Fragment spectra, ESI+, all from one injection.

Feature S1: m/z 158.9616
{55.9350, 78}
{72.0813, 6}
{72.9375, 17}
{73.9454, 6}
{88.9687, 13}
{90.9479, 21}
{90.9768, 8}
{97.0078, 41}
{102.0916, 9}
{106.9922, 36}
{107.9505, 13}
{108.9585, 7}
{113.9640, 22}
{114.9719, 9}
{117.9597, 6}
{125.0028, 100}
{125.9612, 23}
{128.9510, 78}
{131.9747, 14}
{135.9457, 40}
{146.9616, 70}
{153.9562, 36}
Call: Likely inorganic or metal-containing ion. Estimated probability 0.80. Retention time: 251 s.

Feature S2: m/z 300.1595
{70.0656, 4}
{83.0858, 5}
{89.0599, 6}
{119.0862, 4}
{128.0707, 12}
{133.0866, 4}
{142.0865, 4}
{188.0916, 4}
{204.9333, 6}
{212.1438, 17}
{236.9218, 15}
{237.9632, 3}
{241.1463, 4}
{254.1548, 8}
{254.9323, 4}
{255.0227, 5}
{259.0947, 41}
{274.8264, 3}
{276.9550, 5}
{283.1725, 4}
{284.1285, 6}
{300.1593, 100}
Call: Best ion formula, uncertain: C18H22NO3+. Retention time: 251 s.

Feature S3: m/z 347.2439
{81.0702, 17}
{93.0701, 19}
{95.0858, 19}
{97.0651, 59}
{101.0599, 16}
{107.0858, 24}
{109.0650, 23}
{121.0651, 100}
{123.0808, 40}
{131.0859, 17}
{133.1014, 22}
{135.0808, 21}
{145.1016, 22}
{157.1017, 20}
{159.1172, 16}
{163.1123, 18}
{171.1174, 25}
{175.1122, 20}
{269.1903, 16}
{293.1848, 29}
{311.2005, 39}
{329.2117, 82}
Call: Likely formula C18H34O6 ([M+H]+, ion C18H35O6+). This scan alone may not settle the call. Estimated probability 0.83. Retention time: 258 s.
Ranked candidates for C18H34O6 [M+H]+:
- 26% Phloionic acid, O=C(O)CCCCCCCC(O)C(O)CCCCCCCC(=O)O
- 74% none of these
Annotated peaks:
- 81.0702 = C6H9+
- 93.0701 = C7H9+
- 95.0858 = C7H11+
- 97.0651 = C6H9O+
- 101.0599 = C5H9O2+
- 107.0858 = C8H11+
- 109.0650 = C7H9O+
- 121.0651 = C8H9O+
- 123.0808 = C8H11O+
- 131.0859 = C10H11+
- 133.1014 = C10H13+
- 135.0808 = C9H11O+
- 145.1016 = C11H13+
- 157.1017 = C12H13+
- 159.1172 = C12H15+
- 163.1123 = C11H15O+
- 171.1174 = C13H15+
- 175.1122 = C12H15O+

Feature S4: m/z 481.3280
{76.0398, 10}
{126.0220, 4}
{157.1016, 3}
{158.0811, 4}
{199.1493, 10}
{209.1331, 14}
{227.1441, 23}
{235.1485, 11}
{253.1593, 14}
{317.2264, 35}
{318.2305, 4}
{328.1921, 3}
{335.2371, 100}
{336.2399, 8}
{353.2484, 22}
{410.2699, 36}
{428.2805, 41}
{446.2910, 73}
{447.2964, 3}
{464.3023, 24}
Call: Tentatively 7-oxo-glycodeoxycholate, CC(CCC(=O)NCC(=O)O)C1CCC2C3C(=O)CC4CC(O)CCC4(C)C3CC(O)C12C (C26H41NO6, [M+NH4]+). Class: Steroids and steroid derivatives. Estimated probability 0.61. Retention time: 252 s.
Ranked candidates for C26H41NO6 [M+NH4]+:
- 61% 7-oxo-glycodeoxycholate, CC(CCC(=O)NCC(=O)O)C1CCC2C3C(=O)CC4CC(O)CCC4(C)C3CC(O)C12C
- 39% none of these
Annotated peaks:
- 76.0398 = C2H6NO2+
- 158.0811 = C7H12NO3+
- 199.1493 = C15H19+
- 209.1331 = C16H17+
- 227.1441 = C16H19O+
- 235.1485 = C18H19+
- 253.1593 = C18H21O+
- 317.2264 = C24H29+
- 335.2371 = C24H31O+
- 353.2484 = C24H33O2+
- 410.2699 = C26H36NO3+
- 428.2805 = C26H38NO4+
- 446.2910 = C26H40NO5+
- 464.3023 = C26H42NO6+

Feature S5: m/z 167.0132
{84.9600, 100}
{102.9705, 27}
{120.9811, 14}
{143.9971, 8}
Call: Likely inorganic or metal-containing ion. Estimated probability 0.80. Retention time: 257 s.

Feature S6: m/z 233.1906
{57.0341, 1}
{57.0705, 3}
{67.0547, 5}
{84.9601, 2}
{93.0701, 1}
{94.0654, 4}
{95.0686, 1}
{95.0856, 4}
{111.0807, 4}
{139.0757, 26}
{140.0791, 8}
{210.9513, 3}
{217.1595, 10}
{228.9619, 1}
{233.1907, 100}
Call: Best ion formula, uncertain: C16H25O+. This ion alone may not settle the call. Retention time: 253 s.

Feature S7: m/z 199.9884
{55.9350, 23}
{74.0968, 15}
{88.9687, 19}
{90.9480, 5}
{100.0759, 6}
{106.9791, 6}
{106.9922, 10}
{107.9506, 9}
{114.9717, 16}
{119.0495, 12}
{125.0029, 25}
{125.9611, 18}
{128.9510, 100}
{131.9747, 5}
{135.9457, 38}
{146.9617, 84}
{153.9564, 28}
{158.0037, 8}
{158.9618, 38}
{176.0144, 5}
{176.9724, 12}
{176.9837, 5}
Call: Likely inorganic or metal-containing ion. Estimated probability 0.80. Retention time: 251 s.

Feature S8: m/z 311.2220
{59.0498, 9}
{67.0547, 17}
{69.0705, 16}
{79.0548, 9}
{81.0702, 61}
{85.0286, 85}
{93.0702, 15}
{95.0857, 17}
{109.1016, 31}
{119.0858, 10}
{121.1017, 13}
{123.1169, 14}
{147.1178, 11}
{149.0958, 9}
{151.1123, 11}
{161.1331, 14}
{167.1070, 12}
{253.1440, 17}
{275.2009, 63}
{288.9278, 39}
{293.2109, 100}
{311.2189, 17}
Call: The ion is C18H31O4+. This scan alone may not settle the call. Estimated probability 0.98. Retention time: 256 s.
Annotated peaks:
- 59.0498 = C3H7O+
- 67.0547 = C5H7+
- 69.0705 = C5H9+
- 79.0548 = C6H7+
- 81.0702 = C6H9+
- 85.0286 = C4H5O2+
- 93.0702 = C7H9+
- 95.0857 = C7H11+
- 109.1016 = C8H13+
- 119.0858 = C9H11+
- 121.1017 = C9H13+
- 123.1169 = C9H15+
- 147.1178 = C11H15+
- 149.0958 = C10H13O+
- 151.1123 = C10H15O+
- 161.1331 = C12H17+
- 167.1070 = C10H15O2+
- 253.1440 = C14H21O4+
- 275.2009 = C18H27O2+
- 293.2109 = C18H29O3+
- 311.2189 = C18H31O4+ precursor

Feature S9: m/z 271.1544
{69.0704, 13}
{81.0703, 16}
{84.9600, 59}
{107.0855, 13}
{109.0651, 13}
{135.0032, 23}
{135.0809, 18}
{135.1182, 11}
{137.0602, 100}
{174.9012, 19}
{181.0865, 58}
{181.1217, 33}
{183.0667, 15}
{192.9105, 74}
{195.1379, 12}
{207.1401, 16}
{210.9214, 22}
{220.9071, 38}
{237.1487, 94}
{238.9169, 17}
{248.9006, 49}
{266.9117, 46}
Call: Best ion formula, uncertain: C14H23O5+. This ion alone may not settle the call. Retention time: 255 s.

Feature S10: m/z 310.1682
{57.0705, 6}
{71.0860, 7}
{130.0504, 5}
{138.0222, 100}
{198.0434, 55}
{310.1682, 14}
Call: Formula candidates: C13H28NO5S+, score 0.80; C16H25ClN3O+, score 0.16. Top candidate: [M+H]+ of C13H27NO5S. Assuming C13H28NO5S+: peaks explained: 198.0434 C5H12NO5S+, 138.0222 C3H8NO3S+, 130.0504 C5H8NO3+, 71.0860 C5H11+, 57.0705 C4H9+. Retention time: 248 s.

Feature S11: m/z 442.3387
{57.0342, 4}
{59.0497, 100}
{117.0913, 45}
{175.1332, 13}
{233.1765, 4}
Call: [M+NH4]+ of C21H44O8, probably PPG (7), CC(O)COC(C)COC(C)COC(C)COC(C)COC(C)COC(C)CO. Class: Organooxygen compounds. Estimated probability 0.85. Retention time: 255 s.
Ranked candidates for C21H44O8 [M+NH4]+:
- 85% PPG (7), CC(O)COC(C)COC(C)COC(C)COC(C)COC(C)COC(C)CO
- 3% CC(O)COCC(C)OCC(C)OCC(C)OCC(C)OCC(C)OCC(C)O
- 12% none of these
Annotated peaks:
- 59.0497 = C3H7O+
- 117.0913 = C6H13O2+
- 175.1332 = C9H19O3+

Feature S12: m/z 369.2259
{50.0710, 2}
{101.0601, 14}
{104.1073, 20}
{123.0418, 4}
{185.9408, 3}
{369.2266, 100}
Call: Best ion formula, uncertain: C18H34NaO6+. This scan alone may not settle the call. Retention time: 257 s.

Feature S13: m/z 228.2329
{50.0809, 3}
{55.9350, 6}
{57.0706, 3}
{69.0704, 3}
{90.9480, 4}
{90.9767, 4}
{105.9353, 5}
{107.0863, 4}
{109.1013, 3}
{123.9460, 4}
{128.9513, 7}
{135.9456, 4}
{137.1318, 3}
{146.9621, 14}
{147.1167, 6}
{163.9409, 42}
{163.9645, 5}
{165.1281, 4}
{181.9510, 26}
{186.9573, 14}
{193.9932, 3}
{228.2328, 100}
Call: Likely inorganic or metal-containing ion. Estimated probability 0.80. Retention time: 254 s.

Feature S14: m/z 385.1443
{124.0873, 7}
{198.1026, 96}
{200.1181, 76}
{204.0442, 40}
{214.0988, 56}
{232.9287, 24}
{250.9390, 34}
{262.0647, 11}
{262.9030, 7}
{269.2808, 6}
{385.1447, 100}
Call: Likely formula C18H20N6O2S ([M+H]+, ion C18H21N6O2S+). Estimated probability 0.98. Retention time: 250 s.
Ranked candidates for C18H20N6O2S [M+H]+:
- 23% Cc1cc(C)nc(Nc2ccc(S(=O)(=O)Nc3nc(C)cc(C)n3)cc2)n1 (in silico)
- 77% none of these
Annotated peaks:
- 124.0873 = C6H10N3+
- 200.1181 = C12H14N3+
- 214.0988 = C12H12N3O+
- 262.0647 = C12H12N3O2S+
- 385.1447 = C18H21N6O2S+ precursor

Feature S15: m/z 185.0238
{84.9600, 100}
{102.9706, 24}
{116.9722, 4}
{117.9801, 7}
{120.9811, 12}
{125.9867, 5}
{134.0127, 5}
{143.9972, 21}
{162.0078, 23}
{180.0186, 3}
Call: Likely calcium adduct ion: CaC5H9N2O3+. Estimated probability 0.93. Retention time: 254 s.

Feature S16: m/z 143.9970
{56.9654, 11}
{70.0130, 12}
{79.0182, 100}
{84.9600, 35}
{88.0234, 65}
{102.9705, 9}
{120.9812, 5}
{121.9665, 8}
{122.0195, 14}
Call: Likely inorganic or metal-containing ion. This scan alone may not settle the call. Estimated probability 0.78. Retention time: 252 s.

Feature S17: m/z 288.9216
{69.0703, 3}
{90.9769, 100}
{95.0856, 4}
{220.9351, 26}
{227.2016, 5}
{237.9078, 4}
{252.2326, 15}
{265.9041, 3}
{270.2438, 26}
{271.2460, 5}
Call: Likely inorganic or metal-containing ion. This scan alone may not settle the call. Estimated probability 0.75. Retention time: 248 s.

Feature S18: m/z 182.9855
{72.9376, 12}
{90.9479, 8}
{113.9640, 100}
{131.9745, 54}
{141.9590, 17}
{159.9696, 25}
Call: Likely inorganic or metal-containing ion. Estimated probability 0.80. Retention time: 249 s.

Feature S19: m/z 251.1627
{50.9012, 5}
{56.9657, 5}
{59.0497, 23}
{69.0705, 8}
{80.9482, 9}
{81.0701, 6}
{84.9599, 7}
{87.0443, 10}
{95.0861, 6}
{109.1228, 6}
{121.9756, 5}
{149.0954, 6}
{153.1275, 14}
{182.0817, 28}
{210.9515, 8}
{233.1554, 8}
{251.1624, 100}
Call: Best ion formula, uncertain: C13H24NaO3+. This ion alone may not settle the call. Retention time: 247 s.

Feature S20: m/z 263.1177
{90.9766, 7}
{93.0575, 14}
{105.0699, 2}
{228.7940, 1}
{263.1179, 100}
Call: Likely formula C17H14N2O ([M+H]+, ion C17H15N2O+). Estimated probability 0.79. Retention time: 247 s.
Annotated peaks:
- 93.0575 = C6H7N+•
- 105.0699 = C8H9+
- 263.1179 = C17H15N2O+ precursor

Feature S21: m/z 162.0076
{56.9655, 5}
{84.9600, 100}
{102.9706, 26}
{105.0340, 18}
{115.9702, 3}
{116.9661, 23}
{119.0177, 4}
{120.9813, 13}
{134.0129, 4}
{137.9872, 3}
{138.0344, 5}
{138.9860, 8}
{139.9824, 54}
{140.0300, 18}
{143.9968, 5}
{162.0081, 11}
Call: Likely inorganic or metal-containing ion. Estimated probability 0.80. Retention time: 250 s.

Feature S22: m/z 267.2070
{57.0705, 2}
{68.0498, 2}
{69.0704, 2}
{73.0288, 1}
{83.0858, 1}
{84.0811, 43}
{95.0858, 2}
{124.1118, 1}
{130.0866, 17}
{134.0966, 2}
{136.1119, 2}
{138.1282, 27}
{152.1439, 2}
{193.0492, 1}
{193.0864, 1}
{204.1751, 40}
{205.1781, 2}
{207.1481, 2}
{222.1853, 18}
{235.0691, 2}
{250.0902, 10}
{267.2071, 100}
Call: Tentatively 2-amino-6-(2-pentylpyrrol-1-yl)hexanoic acid, CCCCCc1cccn1CCCCC(N)C(=O)O (C15H26N2O2, [M+H]+). Estimated probability 0.63. Retention time: 250 s.
Ranked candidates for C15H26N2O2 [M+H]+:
- 63% 2-amino-6-(2-pentylpyrrol-1-yl)hexanoic acid, CCCCCc1cccn1CCCCC(N)C(=O)O
- 3% CCCC=CCC=CC=NCCCCC(N)C(=O)O (in silico)
- 34% none of these
Annotated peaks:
- 69.0704 = C5H9+
- 84.0811 = C5H10N+
- 95.0858 = C7H11+
- 130.0866 = C6H12NO2+
- 134.0966 = C9H12N+
- 138.1282 = C9H16N+
- 204.1751 = C14H22N+
- 222.1853 = C14H24NO+
- 267.2071 = C15H27N2O2+ precursor
